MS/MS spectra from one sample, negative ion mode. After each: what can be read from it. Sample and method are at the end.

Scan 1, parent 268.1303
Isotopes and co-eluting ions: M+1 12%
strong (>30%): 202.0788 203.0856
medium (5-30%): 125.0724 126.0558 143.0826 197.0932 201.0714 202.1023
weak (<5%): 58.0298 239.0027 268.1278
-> By mass alone: 143.0826 C6H11N2O2-, 126.0558 C6H8NO2-, 125.0724 C6H9N2O-. Observed at 440 s. Collision energy 30.

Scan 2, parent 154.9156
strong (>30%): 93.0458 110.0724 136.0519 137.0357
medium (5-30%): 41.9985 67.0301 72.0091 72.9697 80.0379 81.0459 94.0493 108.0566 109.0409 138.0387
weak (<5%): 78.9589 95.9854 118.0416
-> Not annotated. The spectrum may be mixed. Observed at 442 s. Collision energy 30.

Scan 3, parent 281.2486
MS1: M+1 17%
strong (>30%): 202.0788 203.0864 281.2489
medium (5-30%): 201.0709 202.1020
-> The ion is C18H33O2-. Much of the strong signal is not assigned to this ion. Observed at 441 s. Collision energy 30.

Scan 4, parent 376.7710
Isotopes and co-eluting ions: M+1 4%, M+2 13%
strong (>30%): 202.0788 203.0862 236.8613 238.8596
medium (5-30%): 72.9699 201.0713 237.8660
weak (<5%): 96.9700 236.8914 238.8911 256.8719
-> Likely inorganic or metal-containing ion. Observed at 439 s. Collision energy 30.

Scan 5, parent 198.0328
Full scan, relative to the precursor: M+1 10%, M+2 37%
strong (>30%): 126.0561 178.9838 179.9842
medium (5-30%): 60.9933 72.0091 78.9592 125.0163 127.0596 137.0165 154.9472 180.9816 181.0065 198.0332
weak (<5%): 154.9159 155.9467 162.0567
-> Ion formula probably C9H9ClNO2-. The call may need more than this one scan. Observed at 442 s. Collision energy 30.

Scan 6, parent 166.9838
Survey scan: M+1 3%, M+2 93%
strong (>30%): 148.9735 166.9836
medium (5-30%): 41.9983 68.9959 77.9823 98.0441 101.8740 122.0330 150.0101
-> Likely inorganic or metal-containing ion. Observed at 440 s. Collision energy 30.

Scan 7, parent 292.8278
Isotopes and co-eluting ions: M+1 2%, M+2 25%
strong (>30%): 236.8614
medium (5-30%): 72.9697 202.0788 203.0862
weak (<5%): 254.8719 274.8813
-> Likely inorganic or metal-containing ion. Observed at 443 s. Collision energy 30.

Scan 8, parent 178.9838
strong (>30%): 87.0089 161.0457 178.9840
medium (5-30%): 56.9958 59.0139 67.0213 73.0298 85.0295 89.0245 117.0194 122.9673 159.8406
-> No annotation. The spectrum may be mixed. Observed at 444 s. Collision energy 30.

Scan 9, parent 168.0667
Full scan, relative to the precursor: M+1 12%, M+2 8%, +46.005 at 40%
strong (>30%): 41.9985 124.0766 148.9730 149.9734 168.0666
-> Ion formula probably C8H10NO3-. Observed at 442 s. Collision energy 30.

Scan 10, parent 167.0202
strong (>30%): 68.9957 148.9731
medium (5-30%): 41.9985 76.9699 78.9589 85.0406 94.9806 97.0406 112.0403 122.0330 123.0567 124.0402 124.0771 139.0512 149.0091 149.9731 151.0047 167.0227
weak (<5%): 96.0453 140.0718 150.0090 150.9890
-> By mass alone: 112.0403 C5H6NO2-. The spectrum may be mixed. Observed at 439 s. Collision energy 30.

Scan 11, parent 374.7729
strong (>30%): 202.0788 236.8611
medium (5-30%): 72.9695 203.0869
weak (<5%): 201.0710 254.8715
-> Likely inorganic or metal-containing ion. Observed at 443 s. Collision energy 30.

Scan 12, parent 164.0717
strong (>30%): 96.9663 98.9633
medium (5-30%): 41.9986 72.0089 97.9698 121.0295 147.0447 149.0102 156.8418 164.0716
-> The ion is C9H10NO2-. The spectrum may be mixed. Observed at 442 s. Collision energy 30.

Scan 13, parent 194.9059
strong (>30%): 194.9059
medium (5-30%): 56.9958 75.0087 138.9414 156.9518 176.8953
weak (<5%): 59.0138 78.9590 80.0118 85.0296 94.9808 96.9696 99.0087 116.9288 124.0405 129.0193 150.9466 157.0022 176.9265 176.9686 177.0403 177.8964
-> Mass differences fit H2O to 176.8953. Observed at 440 s. Collision energy 30.

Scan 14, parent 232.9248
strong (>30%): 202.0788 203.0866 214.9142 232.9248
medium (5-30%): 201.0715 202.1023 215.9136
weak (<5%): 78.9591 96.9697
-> Likely inorganic or metal-containing ion. A better scan would help confirm this. Observed at 440 s. Collision energy 30.

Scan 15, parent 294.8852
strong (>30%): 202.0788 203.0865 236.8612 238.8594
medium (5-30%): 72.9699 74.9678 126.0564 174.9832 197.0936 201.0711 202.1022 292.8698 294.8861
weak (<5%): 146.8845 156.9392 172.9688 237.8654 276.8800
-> Likely inorganic or metal-containing ion. The spectrum may be mixed. Observed at 444 s. Collision energy 30.

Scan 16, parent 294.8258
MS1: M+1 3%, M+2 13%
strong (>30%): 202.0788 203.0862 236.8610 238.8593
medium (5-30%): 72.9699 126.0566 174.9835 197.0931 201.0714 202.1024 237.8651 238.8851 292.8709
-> Likely inorganic or metal-containing ion. Observed at 443 s. Collision energy 30.

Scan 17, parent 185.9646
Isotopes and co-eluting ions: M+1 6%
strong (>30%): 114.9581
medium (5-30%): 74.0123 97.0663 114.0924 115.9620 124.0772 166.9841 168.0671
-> No annotation. Observed at 443 s. Collision energy 30.

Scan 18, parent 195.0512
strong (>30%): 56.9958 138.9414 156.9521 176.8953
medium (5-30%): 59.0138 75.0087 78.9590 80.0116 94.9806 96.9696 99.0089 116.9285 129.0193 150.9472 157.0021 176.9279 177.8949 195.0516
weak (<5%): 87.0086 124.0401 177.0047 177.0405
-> Ion formula probably C6H11O7-. The call may need more than this one scan. The spectrum may be mixed. Observed at 443 s. Collision energy 30.

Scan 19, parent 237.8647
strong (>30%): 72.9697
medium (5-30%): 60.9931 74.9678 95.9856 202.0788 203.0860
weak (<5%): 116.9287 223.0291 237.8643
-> Likely inorganic or metal-containing ion. Observed at 440 s. Collision energy 30.

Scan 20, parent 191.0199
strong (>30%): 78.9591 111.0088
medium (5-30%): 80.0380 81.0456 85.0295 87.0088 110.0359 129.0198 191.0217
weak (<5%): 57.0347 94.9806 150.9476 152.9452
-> The ion is C6H7O7-. Much of the strong signal is not assigned to this ion. The spectrum may be mixed. Observed at 442 s. Collision energy 30.

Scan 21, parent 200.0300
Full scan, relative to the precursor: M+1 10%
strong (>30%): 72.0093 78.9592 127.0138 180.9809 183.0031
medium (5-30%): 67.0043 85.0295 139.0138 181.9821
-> Mass differences fit NH3 to 183.0031. By mass alone: 72.0093 C2H2NO2-. Observed at 443 s. Collision energy 30.

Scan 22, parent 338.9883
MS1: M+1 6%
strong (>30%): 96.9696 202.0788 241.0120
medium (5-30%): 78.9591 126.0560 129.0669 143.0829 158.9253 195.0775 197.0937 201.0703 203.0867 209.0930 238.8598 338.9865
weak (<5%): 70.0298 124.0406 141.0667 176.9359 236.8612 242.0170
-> Ion formula probably C6H13O12P2-. The call may need more than this one scan. Observed at 441 s. Collision energy 30.
Peak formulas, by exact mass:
- 78.9591 = O3P-
- 96.9696 = H2O4P-
- 241.0120 = C6H10O8P- (loss of H3PO4)
- 338.9865 = precursor

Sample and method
Mass spectrometer: Thermo Orbitrap Exploris 120
Study design: Untargeted metabolomics of wild-type and CRISPR TIGAR-knockout HT-29 Cl.16E goblet-like colon cells grown in bicarbonate-free DMEM with dialyzed serum. The design compares knockout with wild type, three biological replicates each, to see effects on the pentose phosphate pathway.
Sample metadata: run type: pooled QC; material: Tumor cells; chromatography: HILIC; ACQUITY UPLC BEH Amide (150 x 2.1 mm, 1.7 μm)
Dataset: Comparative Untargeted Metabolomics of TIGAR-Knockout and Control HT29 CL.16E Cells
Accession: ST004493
